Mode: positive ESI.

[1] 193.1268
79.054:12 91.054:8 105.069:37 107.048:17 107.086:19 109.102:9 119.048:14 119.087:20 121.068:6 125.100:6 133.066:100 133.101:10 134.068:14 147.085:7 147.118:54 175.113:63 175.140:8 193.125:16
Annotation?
No confident formula. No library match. Retention time: 1149 s.

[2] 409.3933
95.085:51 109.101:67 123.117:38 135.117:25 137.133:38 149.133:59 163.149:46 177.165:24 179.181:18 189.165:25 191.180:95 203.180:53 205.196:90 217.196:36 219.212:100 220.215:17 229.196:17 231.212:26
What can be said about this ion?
Low-mass fragments fit 163.149 C12H19+, 137.133 C10H17+. No confident formula. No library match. Retention time: 1150 s.

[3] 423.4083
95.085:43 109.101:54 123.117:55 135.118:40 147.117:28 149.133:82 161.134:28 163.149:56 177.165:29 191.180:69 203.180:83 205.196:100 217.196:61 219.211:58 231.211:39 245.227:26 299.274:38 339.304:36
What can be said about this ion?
Low-mass fragments fit 163.149 C12H19+, 135.118 C10H15+, 123.117 C9H15+. No confident formula. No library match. Retention time: 1150 s.

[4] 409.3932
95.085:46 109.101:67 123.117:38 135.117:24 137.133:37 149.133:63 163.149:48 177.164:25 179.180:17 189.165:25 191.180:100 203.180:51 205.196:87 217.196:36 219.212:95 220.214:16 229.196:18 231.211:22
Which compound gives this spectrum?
Low-mass fragments fit 163.149 C12H19+, 135.117 C10H15+. No confident formula. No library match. Retention time: 1151 s.

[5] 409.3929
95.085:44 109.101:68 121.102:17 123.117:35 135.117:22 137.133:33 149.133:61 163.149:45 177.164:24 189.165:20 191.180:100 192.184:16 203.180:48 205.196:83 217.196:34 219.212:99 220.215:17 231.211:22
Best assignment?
Low-mass fragments fit 163.149 C12H19+, 137.133 C10H17+, 135.117 C10H15+, 121.102 C9H13+. No confident formula. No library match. Retention time: 1152 s.

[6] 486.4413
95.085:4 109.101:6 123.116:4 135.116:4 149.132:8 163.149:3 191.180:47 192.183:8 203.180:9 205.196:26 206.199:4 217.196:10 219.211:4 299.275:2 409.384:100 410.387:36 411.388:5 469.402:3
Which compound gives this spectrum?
Formula candidates: C31H56N3O+ 0.24. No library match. Retention time: 1152 s.

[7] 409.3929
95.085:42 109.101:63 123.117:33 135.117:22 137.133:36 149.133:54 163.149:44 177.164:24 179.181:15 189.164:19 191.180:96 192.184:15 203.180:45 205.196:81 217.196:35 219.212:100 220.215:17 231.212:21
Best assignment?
Low-mass fragments fit 163.149 C12H19+, 137.133 C10H17+, 135.117 C10H15+. No confident formula. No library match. Retention time: 1153 s.

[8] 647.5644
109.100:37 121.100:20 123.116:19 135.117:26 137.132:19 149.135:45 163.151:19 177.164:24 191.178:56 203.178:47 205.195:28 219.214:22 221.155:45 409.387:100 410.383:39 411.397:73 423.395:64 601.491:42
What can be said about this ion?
Low-mass fragments fit 135.117 C10H15+. No confident formula. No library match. Retention time: 1154 s.

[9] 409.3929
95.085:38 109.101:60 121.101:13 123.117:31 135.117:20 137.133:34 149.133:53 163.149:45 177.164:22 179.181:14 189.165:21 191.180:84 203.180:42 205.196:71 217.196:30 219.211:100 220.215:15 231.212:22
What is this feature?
Low-mass fragments fit 163.149 C12H19+, 137.133 C10H17+. No confident formula. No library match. Retention time: 1155 s.

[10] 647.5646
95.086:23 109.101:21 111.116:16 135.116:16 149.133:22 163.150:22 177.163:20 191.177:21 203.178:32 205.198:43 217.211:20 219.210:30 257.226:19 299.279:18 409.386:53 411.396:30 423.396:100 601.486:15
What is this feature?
Low-mass fragments fit 111.116 C8H15+, 109.101 C8H13+. No confident formula. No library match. Retention time: 1155 s.

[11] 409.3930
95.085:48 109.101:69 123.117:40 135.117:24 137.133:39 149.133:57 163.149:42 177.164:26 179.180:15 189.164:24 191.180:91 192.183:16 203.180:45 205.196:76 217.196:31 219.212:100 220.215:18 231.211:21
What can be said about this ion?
Low-mass fragments fit 163.149 C12H19+, 137.133 C10H17+. No confident formula. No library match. Retention time: 1156 s.

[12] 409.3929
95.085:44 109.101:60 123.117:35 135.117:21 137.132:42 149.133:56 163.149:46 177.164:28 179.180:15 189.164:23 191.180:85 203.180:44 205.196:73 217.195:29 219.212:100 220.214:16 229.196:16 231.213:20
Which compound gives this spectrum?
Low-mass fragments fit 163.149 C12H19+, 123.117 C9H15+. No confident formula. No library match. Retention time: 1157 s.

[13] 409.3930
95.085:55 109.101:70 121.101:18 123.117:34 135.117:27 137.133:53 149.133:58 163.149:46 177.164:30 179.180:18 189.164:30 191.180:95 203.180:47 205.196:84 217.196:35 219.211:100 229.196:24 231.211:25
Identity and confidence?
Low-mass fragments fit 163.149 C12H19+, 137.133 C10H17+, 135.117 C10H15+. No confident formula. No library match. Retention time: 1158 s.

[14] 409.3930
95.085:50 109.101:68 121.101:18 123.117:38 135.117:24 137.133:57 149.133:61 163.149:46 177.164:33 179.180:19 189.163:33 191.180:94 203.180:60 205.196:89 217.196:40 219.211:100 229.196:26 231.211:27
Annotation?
Low-mass fragments fit 163.149 C12H19+. No confident formula. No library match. Retention time: 1158 s.

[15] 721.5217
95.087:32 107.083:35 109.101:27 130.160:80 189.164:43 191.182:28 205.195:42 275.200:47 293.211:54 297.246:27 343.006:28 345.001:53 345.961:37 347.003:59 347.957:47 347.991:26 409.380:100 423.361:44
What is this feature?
Low-mass fragments fit 130.160 C8H20N+, 95.087 C7H11+. No confident formula. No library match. Retention time: 1159 s.

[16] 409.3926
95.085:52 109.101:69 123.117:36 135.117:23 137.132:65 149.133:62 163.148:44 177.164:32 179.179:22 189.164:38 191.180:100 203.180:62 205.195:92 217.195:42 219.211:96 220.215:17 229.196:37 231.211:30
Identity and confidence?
No confident formula. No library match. Retention time: 1160 s.

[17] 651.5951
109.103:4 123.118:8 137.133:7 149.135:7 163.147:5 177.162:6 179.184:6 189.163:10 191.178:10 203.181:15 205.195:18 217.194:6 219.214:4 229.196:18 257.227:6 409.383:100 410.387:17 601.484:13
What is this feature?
Low-mass fragments fit 137.133 C10H17+, 123.118 C9H15+. No confident formula. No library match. Retention time: 1163 s.

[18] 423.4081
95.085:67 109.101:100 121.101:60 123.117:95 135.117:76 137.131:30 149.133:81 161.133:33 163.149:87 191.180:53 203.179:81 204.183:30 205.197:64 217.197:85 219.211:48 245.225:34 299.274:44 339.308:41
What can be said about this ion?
Low-mass fragments fit 163.149 C12H19+, 121.101 C9H13+. No confident formula. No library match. Retention time: 1165 s.

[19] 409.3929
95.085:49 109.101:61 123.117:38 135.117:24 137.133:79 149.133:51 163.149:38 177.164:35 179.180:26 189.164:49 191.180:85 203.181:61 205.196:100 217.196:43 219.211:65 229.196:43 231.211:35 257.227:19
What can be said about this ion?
Low-mass fragments fit 163.149 C12H19+, 137.133 C10H17+. No confident formula. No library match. Retention time: 1166 s.

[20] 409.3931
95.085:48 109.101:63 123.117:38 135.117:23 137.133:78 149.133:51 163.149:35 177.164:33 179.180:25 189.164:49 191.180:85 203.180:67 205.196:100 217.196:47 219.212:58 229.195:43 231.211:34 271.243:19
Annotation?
Low-mass fragments fit 163.149 C12H19+, 137.133 C10H17+, 135.117 C10H15+. No confident formula. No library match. Retention time: 1167 s.

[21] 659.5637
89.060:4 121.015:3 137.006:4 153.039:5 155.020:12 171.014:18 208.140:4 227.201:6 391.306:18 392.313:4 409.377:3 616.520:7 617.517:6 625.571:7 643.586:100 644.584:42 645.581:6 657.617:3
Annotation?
Ion formula probably C40H76NaO5+. Another ion of the same compound would help confirm this. Much of the strong signal is not assigned to this ion. Retention time: 1168 s.

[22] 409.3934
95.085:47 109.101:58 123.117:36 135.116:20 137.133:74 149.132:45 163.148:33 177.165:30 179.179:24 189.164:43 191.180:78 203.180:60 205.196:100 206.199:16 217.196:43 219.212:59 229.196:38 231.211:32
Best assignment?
Low-mass fragments fit 163.148 C12H19+, 137.133 C10H17+. No confident formula. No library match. Retention time: 1168 s.

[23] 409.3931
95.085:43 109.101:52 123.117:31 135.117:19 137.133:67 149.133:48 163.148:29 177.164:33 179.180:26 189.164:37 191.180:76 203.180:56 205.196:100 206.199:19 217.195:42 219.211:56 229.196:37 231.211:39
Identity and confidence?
Low-mass fragments fit 163.148 C12H19+, 137.133 C10H17+, 135.117 C10H15+. No confident formula. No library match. Retention time: 1169 s.

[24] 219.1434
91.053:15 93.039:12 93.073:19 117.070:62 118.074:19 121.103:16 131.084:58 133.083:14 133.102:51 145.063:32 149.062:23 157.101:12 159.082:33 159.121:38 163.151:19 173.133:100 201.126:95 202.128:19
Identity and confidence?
Mass differences fit C2H4O2 to 159.121. No confident formula. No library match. Retention time: 1170 s.

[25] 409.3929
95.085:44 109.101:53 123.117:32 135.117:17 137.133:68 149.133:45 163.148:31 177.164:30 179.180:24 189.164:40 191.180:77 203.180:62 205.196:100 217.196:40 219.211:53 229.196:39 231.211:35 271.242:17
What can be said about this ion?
Low-mass fragments fit 137.133 C10H17+. No confident formula. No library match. Retention time: 1170 s.

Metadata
Organism or sample type: Euphorbia horrida
Instrument: Maxis II q-TOF
Preparation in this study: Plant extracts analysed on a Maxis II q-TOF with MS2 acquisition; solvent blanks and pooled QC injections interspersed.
Dataset: Various plant parts
Keywords: Euphorbia, LC-MS
Accession: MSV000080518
